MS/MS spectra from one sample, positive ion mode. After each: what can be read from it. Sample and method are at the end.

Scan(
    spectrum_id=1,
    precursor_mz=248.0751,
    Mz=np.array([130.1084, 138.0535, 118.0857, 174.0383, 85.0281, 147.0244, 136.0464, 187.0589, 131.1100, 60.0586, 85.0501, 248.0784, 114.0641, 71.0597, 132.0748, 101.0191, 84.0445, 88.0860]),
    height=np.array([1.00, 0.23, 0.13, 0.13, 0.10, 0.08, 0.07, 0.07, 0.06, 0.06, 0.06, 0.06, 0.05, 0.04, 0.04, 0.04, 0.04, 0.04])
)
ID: Composition C8H11N5NaO3+; not identified further. A better scan would help confirm this. Some main peaks are unassigned, so the spectrum may be mixed. Retention 0.3 min.

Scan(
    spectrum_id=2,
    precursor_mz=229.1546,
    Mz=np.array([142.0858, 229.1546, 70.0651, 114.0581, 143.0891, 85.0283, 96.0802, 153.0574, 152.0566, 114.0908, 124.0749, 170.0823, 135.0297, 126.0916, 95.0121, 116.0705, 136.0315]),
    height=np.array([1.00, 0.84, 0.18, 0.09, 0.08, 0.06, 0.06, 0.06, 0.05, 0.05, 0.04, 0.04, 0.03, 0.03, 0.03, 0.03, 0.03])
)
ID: [M]+ of C11H21N2O3; best candidate, uncertain: Tmap, CC(C(=O)N1CCCC1C(=O)[O-])[N+](C)(C)C. Retention 0.4 min.
Annotated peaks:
70.0651: C4H8N+
85.0283: C4H5O2+
96.0802: C6H10N+
114.0908: C6H12NO+
124.0749: C7H10NO+
142.0858: C7H12NO2+
229.1546: precursor
Chance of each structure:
67% Tmap, CC(C(=O)N1CCCC1C(=O)[O-])[N+](C)(C)C as [M]+
3% C[N+](C)(C)CCC(=O)N1CCCC1C(=O)O as [M]+ (in silico)
30% something else

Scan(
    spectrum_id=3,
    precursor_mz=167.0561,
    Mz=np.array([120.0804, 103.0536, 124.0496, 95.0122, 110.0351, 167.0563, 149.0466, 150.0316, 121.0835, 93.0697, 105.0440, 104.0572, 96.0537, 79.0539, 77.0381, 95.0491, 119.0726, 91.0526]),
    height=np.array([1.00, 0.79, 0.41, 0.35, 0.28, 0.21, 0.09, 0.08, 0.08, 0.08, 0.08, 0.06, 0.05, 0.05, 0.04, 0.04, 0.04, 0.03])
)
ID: Ion C6H7N4O2+, likely [M+H]+ of C6H6N4O2; structure open. Some main peaks are unassigned, so the spectrum may be mixed. Retention 0.5 min.

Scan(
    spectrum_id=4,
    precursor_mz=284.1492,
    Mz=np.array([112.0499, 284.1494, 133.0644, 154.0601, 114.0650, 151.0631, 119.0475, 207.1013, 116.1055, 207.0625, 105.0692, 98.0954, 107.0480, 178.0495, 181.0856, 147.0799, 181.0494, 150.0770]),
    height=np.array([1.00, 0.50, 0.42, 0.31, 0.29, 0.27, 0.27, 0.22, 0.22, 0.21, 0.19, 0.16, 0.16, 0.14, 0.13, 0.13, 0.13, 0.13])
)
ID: Best ion formula, uncertain: C14H22NO5+. Another ion of the same compound would help confirm this. Retention 0.5 min.

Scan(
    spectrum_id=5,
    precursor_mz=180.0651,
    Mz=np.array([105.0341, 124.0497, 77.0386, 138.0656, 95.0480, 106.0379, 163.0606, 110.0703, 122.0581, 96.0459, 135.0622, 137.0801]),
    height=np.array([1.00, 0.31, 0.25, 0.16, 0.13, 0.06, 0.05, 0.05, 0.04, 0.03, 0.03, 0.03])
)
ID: Best ion formula, uncertain: C9H10NO3+. The call may need more than this one scan. Retention 0.6 min.
Annotated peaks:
77.0386: C6H5+
95.0480: C6H7O+
105.0341: C7H5O+

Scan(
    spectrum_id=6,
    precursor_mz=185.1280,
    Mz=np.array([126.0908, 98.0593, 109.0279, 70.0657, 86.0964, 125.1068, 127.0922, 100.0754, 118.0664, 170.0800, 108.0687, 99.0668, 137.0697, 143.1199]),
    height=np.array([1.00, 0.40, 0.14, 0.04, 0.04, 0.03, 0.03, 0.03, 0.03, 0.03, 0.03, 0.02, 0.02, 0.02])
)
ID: [M+H]+ of C9H16N2O2, probably N-[3-(2-oxopyrrolidin-1-yl)propyl]acetamide, CC(=O)NCCCN1CCCC1=O. Retention 0.6 min.
Annotated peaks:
98.0593: C5H8NO+
126.0908: C7H12NO+ (piece *CCCN1CCCC1=O)
Chance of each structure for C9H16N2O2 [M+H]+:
78% N-[3-(2-oxopyrrolidin-1-yl)propyl]acetamide, CC(=O)NCCCN1CCCC1=O
22% something else

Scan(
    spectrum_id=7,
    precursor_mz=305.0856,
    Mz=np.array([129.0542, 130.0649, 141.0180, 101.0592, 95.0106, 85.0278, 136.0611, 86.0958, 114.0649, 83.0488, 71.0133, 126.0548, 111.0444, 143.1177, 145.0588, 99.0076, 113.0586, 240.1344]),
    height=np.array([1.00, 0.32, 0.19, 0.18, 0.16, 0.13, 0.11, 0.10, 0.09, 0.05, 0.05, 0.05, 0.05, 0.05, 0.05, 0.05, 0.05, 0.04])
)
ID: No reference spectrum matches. No confident formula. Neutral losses: C6H8O6 to 129.0542. Low-mass fragments fit 141.0180 C6H5O4+, 129.0542 C6H9O3+, 126.0548 C6H8NO2+, 111.0444 C6H7O2+, 86.0958 C5H12N+, 85.0278 C4H5O2+, 83.0488 C5H7O+, 71.0133 C3H3O2+. Retention 0.7 min.

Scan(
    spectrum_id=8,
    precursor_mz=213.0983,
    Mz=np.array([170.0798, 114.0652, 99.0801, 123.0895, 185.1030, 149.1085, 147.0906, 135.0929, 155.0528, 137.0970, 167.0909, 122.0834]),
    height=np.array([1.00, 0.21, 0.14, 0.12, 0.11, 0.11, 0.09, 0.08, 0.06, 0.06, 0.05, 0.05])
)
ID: Ion C8H13N4O3+, likely [M+H]+ of C8H12N4O3; structure open. Retention 0.7 min.

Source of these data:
Organism: Homo sapiens
MS platform: maXis
Study design: Human urine from 10 individuals was aliquoted in biological triplicates and stored under five different conditions. The study compares how storage method affects the urine metabolome.
Run details: material: urine; treatment: storage in freezer for 3 months
Data set: Urine Storage Study 5.16.22
